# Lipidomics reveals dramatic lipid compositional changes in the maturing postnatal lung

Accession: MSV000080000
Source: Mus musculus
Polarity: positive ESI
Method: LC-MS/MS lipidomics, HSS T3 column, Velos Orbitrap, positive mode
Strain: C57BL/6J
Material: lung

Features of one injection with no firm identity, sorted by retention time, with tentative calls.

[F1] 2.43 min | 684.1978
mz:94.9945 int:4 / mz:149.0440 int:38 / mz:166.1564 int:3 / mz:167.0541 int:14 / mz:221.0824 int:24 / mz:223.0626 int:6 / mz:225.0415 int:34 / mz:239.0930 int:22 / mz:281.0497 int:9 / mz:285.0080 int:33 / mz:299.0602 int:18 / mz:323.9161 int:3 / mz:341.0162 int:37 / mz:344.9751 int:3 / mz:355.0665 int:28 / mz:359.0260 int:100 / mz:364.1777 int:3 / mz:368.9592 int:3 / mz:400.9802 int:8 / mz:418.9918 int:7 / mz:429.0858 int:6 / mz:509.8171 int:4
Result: Likely siloxane background ion.

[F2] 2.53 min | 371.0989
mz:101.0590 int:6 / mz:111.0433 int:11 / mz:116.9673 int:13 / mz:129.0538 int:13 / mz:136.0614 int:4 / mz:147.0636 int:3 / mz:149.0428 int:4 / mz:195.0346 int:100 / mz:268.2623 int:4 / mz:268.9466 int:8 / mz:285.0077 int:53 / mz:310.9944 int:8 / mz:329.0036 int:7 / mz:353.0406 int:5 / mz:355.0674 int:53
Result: Likely siloxane background ion.

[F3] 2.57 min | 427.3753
mz:101.0593 int:71 C5H9O2+ / mz:111.0436 int:100 C6H7O2+ / mz:113.8658 int:5 / mz:121.1012 int:6 C9H13+ / mz:129.0538 int:46 C6H9O3+ / mz:140.0360 int:5 / mz:161.9324 int:4 / mz:164.9186 int:10 / mz:188.2066 int:4 / mz:215.1921 int:5
Result: Ion C26H51O4+, likely [M+H]+ of C26H50O4; structure open.
Candidates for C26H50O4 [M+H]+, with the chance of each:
- bis(8-methylnonyl) hexanedioate, CC(C)CCCCCCCOC(=O)CCCCC(=O)OCCCCCCCC(C)C (0.21)
- didecyl hexanedioate, CCCCCCCCCCOC(=O)CCCCC(=O)OCCCCCCCCCC (0.08)
- bis(5-methyl-2-propan-2-ylhexyl) hexanedioate, CC(C)CCC(COC(=O)CCCCC(=O)OCC(CCC(C)C)C(C)C)C(C)C (0.03)
- other (0.68)

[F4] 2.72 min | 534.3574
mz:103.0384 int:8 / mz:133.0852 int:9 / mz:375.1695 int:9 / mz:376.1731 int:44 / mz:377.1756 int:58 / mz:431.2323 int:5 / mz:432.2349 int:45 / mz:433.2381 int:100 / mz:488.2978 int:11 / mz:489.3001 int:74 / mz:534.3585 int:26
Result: Losses from the precursor: C2H7N to 489.3001. Low-mass fragments fit 103.0384 C4H7O3+. Formula candidates: C31H52NO4S+ (score 0.16, explains 58%); C25H53NNaO9+ (score 0.14, explains 58%).

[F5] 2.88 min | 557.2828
mz:98.9835 int:12 H4O4P+ / mz:129.0542 int:10 C6H9O3+ / mz:159.1156 int:5 C12H15+ / mz:161.1306 int:5 C12H17+ / mz:173.0194 int:17 C3H10O6P+ / mz:183.1165 int:5 C14H15+ / mz:184.0715 int:7 / mz:185.1304 int:6 C14H17+ / mz:213.1628 int:8 C16H21+ / mz:215.1769 int:5 C16H23+ / mz:227.1784 int:8 C17H23+ / mz:247.0562 int:13 C6H16O8P+ / mz:269.2248 int:18 C20H29+ / mz:283.2403 int:8 C21H31+ / mz:293.2241 int:43 C22H29+ / mz:295.2385 int:7 C15H36O3P+ / mz:311.2349 int:66 C22H31O+ / mz:329.2456 int:7 C22H33O2+ / mz:367.2608 int:16 C25H35O2+ / mz:385.2708 int:100 / mz:403.2828 int:16 C25H39O4+ / mz:557.2804 int:20 C28H46O9P+ precursor
Result: Likely the lipid LPG 22:6 (C28H45O9P, [M+H]+).

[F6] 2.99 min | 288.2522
mz:106.0858 int:100 C4H12NO2+ / mz:227.1991 int:40 C14H27O2+ / mz:270.2411 int:5 C16H32NO2+ / mz:288.2515 int:14 C16H34NO3+ precursor
Result: [M+H]+ of C16H33NO3; probably Lauryl diethanolamide, CCCCCCCCCCCC(=O)N(CCO)CCO or a near isomer. Likely class: Fatty Acyls.
Candidates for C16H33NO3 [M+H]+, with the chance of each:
- Lauryl diethanolamide, CCCCCCCCCCCC(=O)N(CCO)CCO (0.43)
- other (0.57)

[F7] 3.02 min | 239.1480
mz:113.0816 int:9 / mz:133.0851 int:100 C6H13O3+ / mz:137.0814 int:11 / mz:139.1109 int:3 / mz:151.0955 int:7 C6H15O4+ / mz:155.0917 int:22 / mz:177.1109 int:6 C8H17O4+ / mz:179.0916 int:24 / mz:182.1529 int:6 / mz:195.1216 int:5 C8H19O5+ / mz:197.1021 int:11 / mz:221.0694 int:5 / mz:221.1389 int:3 / mz:239.1496 int:8 C10H23O6+ precursor
Result: [M+H]+ of C10H22O6; best candidate, uncertain: pentaethylene glycol, OCCOCCOCCOCCOCCO. This spectrum alone may not be enough to confirm it.
Candidates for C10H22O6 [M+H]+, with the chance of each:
- pentaethylene glycol, OCCOCCOCCOCCOCCO (0.63)
- other (0.37)

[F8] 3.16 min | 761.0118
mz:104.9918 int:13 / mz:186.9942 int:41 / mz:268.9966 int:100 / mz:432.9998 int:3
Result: Reads as salt cluster ion (C18H27O18Na10+).

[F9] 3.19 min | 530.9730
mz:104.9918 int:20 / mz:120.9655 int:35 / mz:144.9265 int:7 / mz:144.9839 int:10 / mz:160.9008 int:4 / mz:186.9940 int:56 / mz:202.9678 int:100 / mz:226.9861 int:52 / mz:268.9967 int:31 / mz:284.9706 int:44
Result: Likely inorganic or metal-containing ion.

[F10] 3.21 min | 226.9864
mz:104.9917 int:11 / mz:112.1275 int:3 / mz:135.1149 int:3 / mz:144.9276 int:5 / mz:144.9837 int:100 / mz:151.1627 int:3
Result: Likely inorganic or metal-containing ion.

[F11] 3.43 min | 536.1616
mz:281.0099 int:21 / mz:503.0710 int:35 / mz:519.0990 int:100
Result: Likely siloxane background ion. A better scan would help confirm this.

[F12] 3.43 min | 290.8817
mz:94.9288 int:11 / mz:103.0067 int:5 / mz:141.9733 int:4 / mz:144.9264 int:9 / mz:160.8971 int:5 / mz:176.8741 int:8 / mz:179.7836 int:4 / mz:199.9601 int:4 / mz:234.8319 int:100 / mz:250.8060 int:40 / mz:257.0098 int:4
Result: Likely inorganic or metal-containing ion.

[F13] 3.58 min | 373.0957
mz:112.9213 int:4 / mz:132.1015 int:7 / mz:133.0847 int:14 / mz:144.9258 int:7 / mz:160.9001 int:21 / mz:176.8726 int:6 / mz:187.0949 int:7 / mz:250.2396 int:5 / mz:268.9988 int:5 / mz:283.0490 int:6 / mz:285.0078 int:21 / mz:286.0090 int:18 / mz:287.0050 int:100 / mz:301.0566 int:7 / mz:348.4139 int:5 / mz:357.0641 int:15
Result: Low-mass fragments fit 132.1015 C6H14NO2+. Formula candidates: C13H17N4O9+ (score 0.14, explains 41%).

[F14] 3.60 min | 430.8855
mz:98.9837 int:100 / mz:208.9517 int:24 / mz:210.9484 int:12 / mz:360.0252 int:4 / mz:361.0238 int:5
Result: Likely inorganic or metal-containing ion.

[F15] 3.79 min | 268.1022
mz:128.9527 int:4 / mz:136.0609 int:100 C5H6N5+ / mz:268.1022 int:44 C10H14N5O4+ precursor
Result: Best ion formula, uncertain: C10H14N5O4+.
Candidates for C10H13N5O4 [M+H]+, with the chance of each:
- 2-(6-aminopurin-9-yl)-5-methoxyoxolane-3,4-diol, COC1OC(n2cnc3c(N)ncnc32)C(O)C1O (0.11)
- Adenosine, Nc1ncnc2c1ncn2C1OC(CO)C(O)C1O (0.05)
- 2-(hydroxymethyl)-5-(2-imino-1H-purin-9-yl)oxolane-3,4-diol, N=c1nc2c(c[nH]1)ncn2C1OC(CO)C(O)C1O (0.05)
- other (0.79)

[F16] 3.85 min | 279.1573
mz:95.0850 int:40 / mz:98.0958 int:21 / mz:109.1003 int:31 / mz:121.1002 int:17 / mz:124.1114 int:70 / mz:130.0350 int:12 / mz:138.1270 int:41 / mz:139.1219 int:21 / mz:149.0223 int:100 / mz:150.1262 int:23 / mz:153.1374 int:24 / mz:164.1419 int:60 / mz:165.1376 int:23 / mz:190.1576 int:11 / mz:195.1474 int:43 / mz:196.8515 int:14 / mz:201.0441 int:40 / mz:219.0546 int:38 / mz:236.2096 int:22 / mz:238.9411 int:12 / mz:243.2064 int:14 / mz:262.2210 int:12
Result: Best ion formula, uncertain: C16H23O4+.

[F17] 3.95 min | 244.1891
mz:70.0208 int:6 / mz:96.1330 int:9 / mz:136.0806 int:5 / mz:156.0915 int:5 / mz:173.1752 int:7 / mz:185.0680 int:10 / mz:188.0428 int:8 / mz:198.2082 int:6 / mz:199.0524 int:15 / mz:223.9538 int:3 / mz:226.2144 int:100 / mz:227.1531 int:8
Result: Best ion formula, uncertain: C13H26NO3+. This ion alone may not settle the call. Much of the strong signal is not assigned to this ion.

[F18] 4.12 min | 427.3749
mz:92.8702 int:3 / mz:101.0593 int:54 C5H9O2+ / mz:111.0434 int:100 C6H7O2+ / mz:129.0538 int:76 C6H9O3+ / mz:147.0640 int:8 C6H11O4+ / mz:248.1236 int:5 / mz:269.2086 int:11 C16H29O3+ / mz:415.2542 int:5
Result: Ion C26H51O4+, likely [M+H]+ of C26H50O4; structure open. Likely class: Fatty Acyls.
Candidates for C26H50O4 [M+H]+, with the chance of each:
- bis(8-methylnonyl) hexanedioate, CC(C)CCCCCCCOC(=O)CCCCC(=O)OCCCCCCCC(C)C (0.21)
- didecyl hexanedioate, CCCCCCCCCCOC(=O)CCCCC(=O)OCCCCCCCCCC (0.08)
- bis(5-methyl-2-propan-2-ylhexyl) hexanedioate, CC(C)CCC(COC(=O)CCCCC(=O)OCC(CCC(C)C)C(C)C)C(C)C (0.03)
- other (0.68)

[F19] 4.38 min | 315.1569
mz:187.0739 int:100 C12H11O2+ / mz:199.0737 int:6 C13H11O2+ / mz:213.0888 int:4 / mz:227.1414 int:5 C16H19O+ / mz:269.1517 int:17 C18H21O2+ / mz:315.1568 int:61 C19H23O4+ precursor
Result: [M+H]+ of C19H22O4; best candidate, uncertain: CC(=O)c1ccc2c(c1)C(=O)CC1C(C)(C(=O)O)CCCC21C. Likely class: Prenol lipids.
Candidates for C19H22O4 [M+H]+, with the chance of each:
- CC(=O)c1ccc2c(c1)C(=O)CC1C(C)(C(=O)O)CCCC21C (0.56)
- other (0.44)

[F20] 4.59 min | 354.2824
mz:103.0748 int:100 C5H11O2+ / mz:119.0696 int:5 C5H11O3+ / mz:163.1315 int:5 C8H19O3+ / mz:285.0079 int:28
Result: Best ion formula, uncertain: C17H40NO6+.
Candidates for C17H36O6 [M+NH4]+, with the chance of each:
- CCCCOCCOCCOCOCCOCCOCCCC (0.31)
- other (0.69)

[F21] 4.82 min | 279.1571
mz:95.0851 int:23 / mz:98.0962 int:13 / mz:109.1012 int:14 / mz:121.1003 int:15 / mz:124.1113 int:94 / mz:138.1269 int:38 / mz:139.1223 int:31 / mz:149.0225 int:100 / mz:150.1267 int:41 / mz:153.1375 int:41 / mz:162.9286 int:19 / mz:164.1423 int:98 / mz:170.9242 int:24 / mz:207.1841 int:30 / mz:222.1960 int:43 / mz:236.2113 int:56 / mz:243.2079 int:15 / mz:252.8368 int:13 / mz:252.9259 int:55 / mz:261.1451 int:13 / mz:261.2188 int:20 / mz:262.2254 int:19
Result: Best ion formula, uncertain: C16H23O4+.

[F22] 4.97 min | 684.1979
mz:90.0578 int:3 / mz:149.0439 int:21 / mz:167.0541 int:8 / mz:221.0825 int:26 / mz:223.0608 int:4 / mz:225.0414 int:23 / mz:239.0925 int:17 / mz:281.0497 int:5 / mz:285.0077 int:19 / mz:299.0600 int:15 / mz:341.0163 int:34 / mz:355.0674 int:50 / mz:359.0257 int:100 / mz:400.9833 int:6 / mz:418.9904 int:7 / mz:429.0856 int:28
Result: Likely siloxane background ion.
